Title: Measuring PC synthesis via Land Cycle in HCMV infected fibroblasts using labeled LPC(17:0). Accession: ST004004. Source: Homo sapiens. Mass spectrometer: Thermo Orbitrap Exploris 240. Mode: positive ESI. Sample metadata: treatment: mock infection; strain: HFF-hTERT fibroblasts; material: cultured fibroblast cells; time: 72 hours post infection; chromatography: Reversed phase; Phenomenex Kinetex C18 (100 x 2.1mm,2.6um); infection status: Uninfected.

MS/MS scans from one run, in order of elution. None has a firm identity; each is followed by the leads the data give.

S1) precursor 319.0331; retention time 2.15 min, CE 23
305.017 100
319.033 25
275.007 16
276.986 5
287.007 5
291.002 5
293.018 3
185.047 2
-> Ranked ion formulas (unconfirmed): C8H15O11S+ 0.48; C16H16BrO2+ 0.13.

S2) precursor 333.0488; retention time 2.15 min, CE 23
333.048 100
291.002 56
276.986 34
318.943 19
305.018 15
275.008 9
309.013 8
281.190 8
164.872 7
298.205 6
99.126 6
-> Losses from the precursor: C2H4 to 305.018, C3H6 to 291.002, C4H8 to 276.986.

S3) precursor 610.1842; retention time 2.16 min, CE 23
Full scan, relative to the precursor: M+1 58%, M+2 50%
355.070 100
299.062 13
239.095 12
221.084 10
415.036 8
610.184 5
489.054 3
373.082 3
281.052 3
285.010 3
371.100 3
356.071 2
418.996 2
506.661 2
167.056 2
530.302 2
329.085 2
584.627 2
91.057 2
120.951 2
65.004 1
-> Reads as siloxane background ion.

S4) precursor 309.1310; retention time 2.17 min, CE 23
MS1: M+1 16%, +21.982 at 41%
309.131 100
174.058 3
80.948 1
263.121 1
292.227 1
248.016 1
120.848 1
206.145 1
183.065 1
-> Ion formula probably C14H22NaO6+. May be an in-source fragment.

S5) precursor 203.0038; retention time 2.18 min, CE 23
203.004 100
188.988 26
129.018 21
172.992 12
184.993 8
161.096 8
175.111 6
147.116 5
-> Losses from the precursor: H2O to 184.993, CH2O to 172.992.

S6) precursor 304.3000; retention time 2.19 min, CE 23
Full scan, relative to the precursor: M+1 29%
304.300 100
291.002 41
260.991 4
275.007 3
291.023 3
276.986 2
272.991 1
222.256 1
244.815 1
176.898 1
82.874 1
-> Ion formula probably C21H38N+.

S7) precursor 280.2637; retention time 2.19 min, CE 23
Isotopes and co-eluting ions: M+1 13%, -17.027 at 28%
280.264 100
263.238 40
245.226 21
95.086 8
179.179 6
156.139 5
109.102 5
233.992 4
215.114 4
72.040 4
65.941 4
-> The ion is C18H34NO+. Likely class: Fatty Acyls. A better scan would help confirm this.
Assigned peaks: 280.264 precursor | 263.238 C18H31O+ | 245.226 C18H29+ | 179.179 C13H23+ | 156.139 C9H18NO+ | 109.102 C8H13+ | 95.086 C7H11+

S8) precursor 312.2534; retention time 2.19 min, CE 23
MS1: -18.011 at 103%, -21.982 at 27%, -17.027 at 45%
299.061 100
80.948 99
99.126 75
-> Ion formula probably C18H34NO3+. This ion alone may not settle the call. Some main peaks are unassigned, so the spectrum may be mixed.

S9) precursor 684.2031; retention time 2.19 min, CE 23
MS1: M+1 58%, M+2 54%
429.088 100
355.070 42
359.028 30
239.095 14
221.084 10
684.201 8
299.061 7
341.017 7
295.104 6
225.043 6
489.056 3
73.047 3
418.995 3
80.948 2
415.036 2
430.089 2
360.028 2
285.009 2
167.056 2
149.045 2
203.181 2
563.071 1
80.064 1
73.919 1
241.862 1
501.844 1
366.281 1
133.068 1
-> Reads as siloxane background ion.

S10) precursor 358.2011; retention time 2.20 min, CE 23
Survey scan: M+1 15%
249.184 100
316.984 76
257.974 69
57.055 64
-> Ion formula probably C21H28NO4+. A better scan would help confirm this.

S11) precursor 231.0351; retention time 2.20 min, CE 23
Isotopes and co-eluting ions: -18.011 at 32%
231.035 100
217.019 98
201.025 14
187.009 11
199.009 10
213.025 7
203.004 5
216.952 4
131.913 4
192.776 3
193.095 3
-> Reads as metal adduct ion.

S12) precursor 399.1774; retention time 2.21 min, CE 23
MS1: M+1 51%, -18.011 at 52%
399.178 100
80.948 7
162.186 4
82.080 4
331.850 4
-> Ion formula probably C21H28NaO6+. A better scan would help confirm this.

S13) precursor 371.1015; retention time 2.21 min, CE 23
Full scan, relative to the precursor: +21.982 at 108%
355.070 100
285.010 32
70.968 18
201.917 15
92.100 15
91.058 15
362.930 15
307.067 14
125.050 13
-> Reads as siloxane background ion. A better scan would help confirm this.

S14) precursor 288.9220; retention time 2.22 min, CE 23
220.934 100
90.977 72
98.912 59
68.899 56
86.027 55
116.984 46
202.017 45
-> Reads as inorganic or metal-containing ion.

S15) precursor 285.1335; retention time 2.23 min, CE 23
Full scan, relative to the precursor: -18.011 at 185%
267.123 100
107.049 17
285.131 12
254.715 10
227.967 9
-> Likely formula C14H20O6 ([M+H]+, ion C14H21O6+). A better scan would help confirm this.
Assigned peaks: 285.131 precursor | 267.123 C14H19O5+ | 107.049 C7H7O+
Candidates for C14H20O6 [M+H]+, with the chance of each: 0.19 O=C(CCc1ccc(O)cc1)OCC(CO)(CO)CO (in silico) | 0.81 not listed

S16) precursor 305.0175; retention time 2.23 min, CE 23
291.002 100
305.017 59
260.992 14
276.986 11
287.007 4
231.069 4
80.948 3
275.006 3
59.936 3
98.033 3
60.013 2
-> Reads as metal adduct ion. The spectrum may be mixed.

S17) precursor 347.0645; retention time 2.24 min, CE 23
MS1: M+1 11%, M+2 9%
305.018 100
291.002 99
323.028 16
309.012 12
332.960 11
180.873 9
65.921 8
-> Losses from the precursor: C3H6 to 305.018, C4H8 to 291.002. Ranked ion formulas (unconfirmed): C18H20BrO2+ 0.10.

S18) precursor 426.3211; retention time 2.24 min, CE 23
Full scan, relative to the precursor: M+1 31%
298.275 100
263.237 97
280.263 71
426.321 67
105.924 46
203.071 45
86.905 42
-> Ion formula probably C24H44NO5+.
Assigned peaks: 426.321 precursor | 298.275 C18H36NO2+ | 280.263 C18H34NO+ | 263.237 C18H31O+ | 203.071 C12H11O3+
Candidates for C24H40O5 [M+NH4]+, with the chance of each: 0.30 cholic acid, CC(CCC(=O)O)C1CCC2C3C(O)CC4CC(O)CCC4(C)C3CC(O)C12C | 0.70 not listed

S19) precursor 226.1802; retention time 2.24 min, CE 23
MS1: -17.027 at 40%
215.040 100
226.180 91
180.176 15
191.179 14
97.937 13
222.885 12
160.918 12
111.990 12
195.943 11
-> Ion formula probably C13H24NO2+. A better scan would help confirm this.
